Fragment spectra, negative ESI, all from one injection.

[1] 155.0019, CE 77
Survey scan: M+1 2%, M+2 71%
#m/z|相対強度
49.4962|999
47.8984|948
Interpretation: Tentative composition C3H7O5S-. This scan alone may not settle the call. Much of the strong signal is not assigned to this ion. Retention 137 s.

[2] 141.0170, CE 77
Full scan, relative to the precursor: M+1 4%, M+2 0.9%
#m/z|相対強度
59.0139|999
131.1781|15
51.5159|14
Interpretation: Composition C4H6NaO4-; not identified further. This ion alone may not settle the call. Estimated probability 0.90. Retention 138 s.
Annotated peaks: 59.0139 = C2H3O2- loss of C2H3NaO2

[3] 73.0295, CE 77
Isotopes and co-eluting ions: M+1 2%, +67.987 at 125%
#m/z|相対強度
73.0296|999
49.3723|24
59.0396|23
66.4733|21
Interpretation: Composition C3H5O2-; not identified further. This scan alone may not settle the call. Retention 139 s.

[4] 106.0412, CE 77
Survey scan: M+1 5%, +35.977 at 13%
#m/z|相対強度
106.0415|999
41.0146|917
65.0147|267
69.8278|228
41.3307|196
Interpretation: Composition C5H4N3-; not identified further. Possibly formed in the source. Estimated probability 1.00. Retention 137 s.
Annotated peaks: 106.0415 = C5H4N3- (precursor) | 65.0147 = C3HN2- loss of C2H3N

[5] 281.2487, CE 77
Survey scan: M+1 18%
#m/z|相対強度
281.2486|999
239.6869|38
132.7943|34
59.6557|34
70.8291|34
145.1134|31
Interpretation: Composition C18H33O2-; not identified further. This scan alone may not settle the call. Retention 137 s.

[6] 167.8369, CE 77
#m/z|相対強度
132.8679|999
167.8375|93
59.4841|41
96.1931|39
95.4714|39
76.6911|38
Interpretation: Reads as inorganic or metal-containing ion. This scan alone may not settle the call. Estimated probability 0.78. Retention 137 s.

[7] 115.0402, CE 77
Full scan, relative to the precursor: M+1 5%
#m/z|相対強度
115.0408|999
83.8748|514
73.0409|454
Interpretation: Composition C5H7O3-; not identified further. This scan alone may not settle the call. Retention 137 s.

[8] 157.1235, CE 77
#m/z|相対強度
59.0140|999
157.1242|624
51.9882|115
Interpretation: Likely formula C9H18O2 ([M-H]-, ion C9H17O2-). Estimated probability 0.75. The spectrum may be mixed. Retention 138 s.
Annotated peaks: 157.1242 = C9H17O2- (precursor) | 59.0140 = C2H3O2- loss of C7H14

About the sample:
Sample origin: Escherichia coli
Acquired on: Thermo Orbitrap Exploris 240
Sample metadata: material: bacterial cell pellet; treatment: untreated growth control; time: 2 h; strain: clinical isolate; timepoint: 2h; sample source: E coli bacteria medium supernatant
Data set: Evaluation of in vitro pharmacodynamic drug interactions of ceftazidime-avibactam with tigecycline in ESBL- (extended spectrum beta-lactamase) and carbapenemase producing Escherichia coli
